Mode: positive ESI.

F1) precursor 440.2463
204.0648 <54%> C11H10NO3+ / 206.0823 <46%> / 230.0807 <30%> C13H12NO3+ / 242.0819 <41%> C14H12NO3+ / 244.0971 <37%> C14H14NO3+ / 250.0726 <53%> / 258.1130 <30%> C15H16NO3+ / 288.0855 <64%> C15H14NO5+ / 290.1019 <28%> C15H16NO5+ / 316.1151 <49%> C17H18NO5+ / 394.2378 <100%> C25H32NO3+ / 398.2301 <40%> C24H32NO4+ / 425.3037 <33%> / 440.2418 <56%> C26H34NO5+ precursor
Assignment: Ion formula probably C26H34NO5+. (p = 0.84). Elutes at 9.1 min.
Chance of each structure: CC(C(=O)O)N1Cc2c(cc(O)c3c2OC2(C3)C(C)CCC3C(C)(C)C(O)CCC32C)C1=O as [M+H-H2O]+ 7%; C=C1CCCC2C1(C)CCC(C)C2(C)Cc1c(OC(C)=O)c(OC(C)=O)cc2ncoc12 as [M+H]+ 6%; other 87%

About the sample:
Organism: Stachybotrys
Acquired on: Xevo G2 Q-Tof
Treatment: alanine
Data set: Stachybotrys at
